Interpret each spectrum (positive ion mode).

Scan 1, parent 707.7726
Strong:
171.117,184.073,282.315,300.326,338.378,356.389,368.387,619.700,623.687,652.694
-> Fragments with one fitting formula: 171.117 C13H15+. No formula scored well. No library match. Retention time: 71.3 min.

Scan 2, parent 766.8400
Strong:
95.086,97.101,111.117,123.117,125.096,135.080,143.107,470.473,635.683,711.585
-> Fragments with one fitting formula: 123.117 C9H15+, 111.117 C8H15+, 97.101 C7H13+, 95.086 C7H11+. No formula scored well. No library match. Retention time: 71.1 min.

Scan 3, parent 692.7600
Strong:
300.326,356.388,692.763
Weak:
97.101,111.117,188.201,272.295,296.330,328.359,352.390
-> Likely inorganic or metal-containing ion. This scan alone may not settle the call. (p = 0.77). Retention time: 71.3 min.

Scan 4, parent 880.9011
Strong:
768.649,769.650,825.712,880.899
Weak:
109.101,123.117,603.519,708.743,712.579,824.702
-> Fragments with one fitting formula: 123.117 C9H15+, 109.101 C8H13+. No formula scored well. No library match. Retention time: 71.2 min.

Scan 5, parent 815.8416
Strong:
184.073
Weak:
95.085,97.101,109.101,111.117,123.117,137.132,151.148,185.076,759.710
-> Fragments with one fitting formula: 123.117 C9H15+, 111.117 C8H15+, 109.101 C8H13+, 97.101 C7H13+, 95.085 C7H11+. No formula scored well. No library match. Retention time: 71.2 min.

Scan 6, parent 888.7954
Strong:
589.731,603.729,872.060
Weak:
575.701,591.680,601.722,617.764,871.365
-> Tentative composition C56H106NO6+. This scan alone may not settle the call. Retention time: 71.1 min.

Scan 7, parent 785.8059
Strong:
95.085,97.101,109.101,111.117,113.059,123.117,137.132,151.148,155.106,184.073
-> Fragments with one fitting formula: 151.148 C11H19+, 137.132 C10H17+, 123.117 C9H15+, 111.117 C8H15+, 109.101 C8H13+, 97.101 C7H13+, 95.085 C7H11+. No formula scored well. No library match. Retention time: 71.3 min.

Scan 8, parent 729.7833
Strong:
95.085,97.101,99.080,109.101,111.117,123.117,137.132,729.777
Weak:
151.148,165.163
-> Ranked ion formulas (unconfirmed): C51H101O+ (score 0.56, explains 83%). If right, neutral C51H100O, [M+H]+. If C51H101O+: fragments: 165.163 C12H21+, 151.148 C11H19+, 137.132 C10H17+, 123.117 C9H15+, 111.117 C8H15+, 109.101 C8H13+, 99.080 C6H11O+, 97.101 C7H13+, 95.085 C7H11+. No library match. Retention time: 71.2 min.

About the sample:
Organism or sample type: Homo sapiens
Instrument: LTQ Orbitrap Velos
Material: primary human airway epithelial cells
Treatment: mock infection
Time: 0 h
Method: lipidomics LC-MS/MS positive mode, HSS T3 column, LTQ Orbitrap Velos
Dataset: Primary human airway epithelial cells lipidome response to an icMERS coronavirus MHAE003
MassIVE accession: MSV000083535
